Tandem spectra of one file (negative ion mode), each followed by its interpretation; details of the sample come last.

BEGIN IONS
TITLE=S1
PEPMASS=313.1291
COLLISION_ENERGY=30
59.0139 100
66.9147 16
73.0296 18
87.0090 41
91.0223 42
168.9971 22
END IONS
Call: Tentative composition C15H21O7-. This scan alone may not settle the call. (p = 0.83) The spectrum may be mixed. Retention 813 s.
Assigned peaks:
87.0090 C3H3O3-
73.0296 C3H5O2-
59.0139 C2H3O2-

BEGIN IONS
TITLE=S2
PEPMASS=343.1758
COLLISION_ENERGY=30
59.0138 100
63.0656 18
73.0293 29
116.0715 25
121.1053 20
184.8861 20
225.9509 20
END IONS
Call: Tentative composition C17H27O7-. (p = 0.84) The spectrum may be mixed. Retention 813 s.
Assigned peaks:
73.0293 C3H5O2-
59.0138 C2H3O2-

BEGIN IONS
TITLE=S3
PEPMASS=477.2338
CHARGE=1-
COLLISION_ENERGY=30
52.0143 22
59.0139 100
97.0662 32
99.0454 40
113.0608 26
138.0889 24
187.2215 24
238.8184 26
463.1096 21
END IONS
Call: Tentative composition C22H37O11-. (p = 0.62) The spectrum may be mixed. Retention 813 s.
Assigned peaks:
113.0608 C6H9O2-
99.0454 C5H7O2-
97.0662 C6H9O-
59.0139 C2H3O2-

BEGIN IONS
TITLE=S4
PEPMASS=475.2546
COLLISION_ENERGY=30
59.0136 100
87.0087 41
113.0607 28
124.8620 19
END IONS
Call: Ion formula C23H39O10-; adduct and structure open. This scan alone may not settle the call. (p = 0.94) The spectrum may be mixed. Retention 814 s.
Assigned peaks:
113.0607 C6H9O2-
87.0087 C3H3O3-
59.0136 C2H3O2-

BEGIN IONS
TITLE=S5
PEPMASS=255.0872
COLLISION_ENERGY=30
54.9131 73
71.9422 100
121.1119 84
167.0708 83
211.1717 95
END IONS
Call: Tentative composition C12H15O6-. The spectrum may be mixed. Retention 814 s.

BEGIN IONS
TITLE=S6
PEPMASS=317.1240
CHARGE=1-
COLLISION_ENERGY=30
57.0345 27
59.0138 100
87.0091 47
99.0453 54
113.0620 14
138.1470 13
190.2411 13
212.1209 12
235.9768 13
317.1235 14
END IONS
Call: Ion formula C14H21O8-; adduct and structure open. This scan alone may not settle the call. (p = 0.97) The spectrum may be mixed. Retention 814 s.
Assigned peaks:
317.1235 precursor
99.0453 C5H7O2-
87.0091 C3H3O3-
59.0138 C2H3O2-
57.0345 C3H5O-

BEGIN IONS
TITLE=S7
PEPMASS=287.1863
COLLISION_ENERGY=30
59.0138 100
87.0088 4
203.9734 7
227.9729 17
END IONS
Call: Tentative composition C15H27O5-. This ion alone may not settle the call. (p = 0.80) The spectrum may be mixed. Retention 814 s.
Assigned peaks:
87.0088 C3H3O3-
59.0138 C2H3O2-

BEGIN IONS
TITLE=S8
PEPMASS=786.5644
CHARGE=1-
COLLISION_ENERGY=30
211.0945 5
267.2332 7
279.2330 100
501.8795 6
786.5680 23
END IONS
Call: A weak lead: PC O-34:3, C42H80NO7P, [M+HCOO]-. (p = 0.65). Retention 814 s.
Assigned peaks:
786.5680 precursor
279.2330 C18H31O2-
267.2332 C17H31O2-

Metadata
Source: Caenorhabditis elegans
Mass spectrometer: Thermo Orbitrap ID-X Tribrid
Medium: NGM plates with OP50, 51 mM NaCl
Genotype: wild type
Material: whole worms (day 1 adults)
Time: day 1 adult
Method: negative mode lipidomics, C18
Run details: sample source: C.Elegans tissue
Title: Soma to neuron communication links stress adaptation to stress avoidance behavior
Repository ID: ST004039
